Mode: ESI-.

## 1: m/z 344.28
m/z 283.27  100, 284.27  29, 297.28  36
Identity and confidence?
Ion formula C19H38NO4-; adduct and structure open. This ion alone may not settle the call. RT 10.5 min.

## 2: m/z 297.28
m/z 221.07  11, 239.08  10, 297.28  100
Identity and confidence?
Ion formula C19H37O2-; adduct and structure open. This scan alone may not settle the call. RT 10.4 min.

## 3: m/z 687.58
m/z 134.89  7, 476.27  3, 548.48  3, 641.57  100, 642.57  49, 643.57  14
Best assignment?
Ion formula probably C40H79O8-. This scan alone may not settle the call. RT 10.5 min.

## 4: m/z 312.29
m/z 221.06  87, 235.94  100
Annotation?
Ion formula C19H38NO2-; adduct and structure open. This scan alone may not settle the call. RT 10.6 min.

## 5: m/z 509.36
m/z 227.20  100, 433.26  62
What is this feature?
Ion formula probably C27H54ClO6-. This ion alone may not settle the call. RT 10.3 min.

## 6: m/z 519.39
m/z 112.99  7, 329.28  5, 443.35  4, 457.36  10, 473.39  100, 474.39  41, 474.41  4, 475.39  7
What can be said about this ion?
Ion formula C28H55O8-; adduct and structure open. This scan alone may not settle the call. RT 10.2 min.

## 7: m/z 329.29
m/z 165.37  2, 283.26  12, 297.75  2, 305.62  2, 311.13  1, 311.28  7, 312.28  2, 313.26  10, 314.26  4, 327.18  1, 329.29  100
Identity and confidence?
Ion formula probably C19H38NO3-. The selected precursor is its M+1 isotope peak. RT 10.6 min.

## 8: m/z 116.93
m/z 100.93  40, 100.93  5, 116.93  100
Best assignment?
Likely inorganic or metal-containing ion. This scan alone may not settle the call. RT 10.4 min.

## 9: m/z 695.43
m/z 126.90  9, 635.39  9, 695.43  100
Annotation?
Ion formula probably C40H59N2O8-. This scan alone may not settle the call. RT 10.6 min.

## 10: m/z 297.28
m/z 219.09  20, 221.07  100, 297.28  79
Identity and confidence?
Ion formula C19H37O2-; adduct and structure open. This scan alone may not settle the call. RT 10.3 min.

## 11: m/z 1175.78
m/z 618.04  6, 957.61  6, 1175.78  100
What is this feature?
C73H107O12-; most likely C73H108O12 as [M-H]-. No structure assigned. Class: Carboxylic acids and derivatives. This scan alone may not settle the call. RT 10.7 min.
Possible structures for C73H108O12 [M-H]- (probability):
Antioxidant 1010, CC(C)(C)c1cc(CCC(=O)OCC(COC(=O)CCc2cc(C(C)(C)C)c(O)c(C(C)(C)C)c2)(COC(=O)CCc2cc(C(C)(C)C)c(O)c(C(C)(C)C)c2)COC(=O)CCc2cc(C(C)(C)C)c(O)c(C(C)(C)C)c2)cc(C(C)(C)C)c1O: 30%
CC(C)(C)c1cc(CCC(=O)OCC(C)(C)C(OC(=O)CCc2cc(C(C)(C)C)c(O)c(C(C)(C)C)c2)(OC(=O)CCc2cc(C(C)(C)C)c(O)c(C(C)(C)C)c2)OC(=O)CCc2cc(C(C)(C)C)c(O)c(C(C)(C)C)c2)cc(C(C)(C)C)c1O: 12%
Cc1c(C(C)(C)C)cc(CCC(=O)OCC(COC(=O)CCc2cc(C(C)(C)C)c(O)c(C(C)(C)C)c2)(COC(=O)CCc2cc(C(C)(C)C)c(O)c(C(C)(C)C)c2)COC(=O)CCc2cc(C(C)(C)C)c(O)c(C(C)(C)C)c2)cc1C(C)(C)O: 7%
CC(C)(C)c1cc(CCC(=O)OCC(C)(COC(=O)CCc2cc(C(C)(C)C)c(O)c(C(C)(C)C)c2)C(OC(=O)CCc2cc(C(C)(C)C)c(O)c(C(C)(C)C)c2)OC(=O)CCc2cc(C(C)(C)C)c(O)c(C(C)(C)C)c2)cc(C(C)(C)C)c1O: 7%
CC(C)(C)c1cc(CCC(=O)OCC(COC(=O)CCc2cc(C(C)(C)C)c(O)c(C(C)(C)C)c2)(COC(=O)CCc2ccc(C(C)(C)C)c(O)c2C(C)(C)C)COC(=O)CCc2ccc(C(C)(C)C)c(O)c2C(C)(C)C)cc(C(C)(C)C)c1O: 5%
something else: 39%

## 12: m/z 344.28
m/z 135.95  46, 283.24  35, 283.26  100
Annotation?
Ion formula C19H38NO4-; adduct and structure open. This ion alone may not settle the call. RT 10.6 min.

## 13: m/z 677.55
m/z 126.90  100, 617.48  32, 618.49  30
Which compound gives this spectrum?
Likely inorganic or metal-containing ion. This scan alone may not settle the call. RT 10.4 min.

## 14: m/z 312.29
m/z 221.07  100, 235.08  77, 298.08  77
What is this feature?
Ion formula C19H38NO2-; adduct and structure open. This scan alone may not settle the call. RT 10.7 min.

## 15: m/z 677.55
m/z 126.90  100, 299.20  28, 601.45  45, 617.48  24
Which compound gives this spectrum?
Likely inorganic or metal-containing ion. This scan alone may not settle the call. RT 10.7 min.

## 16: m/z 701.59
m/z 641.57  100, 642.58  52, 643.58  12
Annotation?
Ion formula probably C41H81O8-. This ion alone may not settle the call. RT 10.7 min.

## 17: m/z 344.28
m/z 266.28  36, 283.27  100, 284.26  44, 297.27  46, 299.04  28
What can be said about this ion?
Ion formula C19H38NO4-; adduct and structure open. This ion alone may not settle the call. RT 10.6 min.

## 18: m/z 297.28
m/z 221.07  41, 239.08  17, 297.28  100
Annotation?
Ion formula C19H37O2-; adduct and structure open. This scan alone may not settle the call. RT 10.2 min.

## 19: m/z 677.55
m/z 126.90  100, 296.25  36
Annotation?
Ion formula probably C39H78ClO6-. This ion alone may not settle the call. RT 10.2 min.

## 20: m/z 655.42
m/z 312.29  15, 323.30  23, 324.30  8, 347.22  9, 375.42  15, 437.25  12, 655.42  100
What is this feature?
Ion formula probably C39H59O8-. This scan alone may not settle the call. RT 10.4 min.

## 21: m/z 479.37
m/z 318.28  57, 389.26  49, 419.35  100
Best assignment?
Ion formula C29H51O5-; adduct and structure open. This scan alone may not settle the call. RT 10.5 min.

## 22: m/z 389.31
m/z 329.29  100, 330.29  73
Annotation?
Ion formula C25H41O3-; adduct and structure open. This scan alone may not settle the call. RT 10.2 min.

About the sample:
Source: Asparagopsis taxiformis
MS platform: Bruker timsTOF
Preparation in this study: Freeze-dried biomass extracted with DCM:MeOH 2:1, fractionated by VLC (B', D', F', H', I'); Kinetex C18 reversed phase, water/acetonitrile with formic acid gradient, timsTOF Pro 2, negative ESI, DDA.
Sample metadata: material: gametophyte thalli; sampling year: 2022; time: Summer; temp: 24; fractiontype: B'
Title: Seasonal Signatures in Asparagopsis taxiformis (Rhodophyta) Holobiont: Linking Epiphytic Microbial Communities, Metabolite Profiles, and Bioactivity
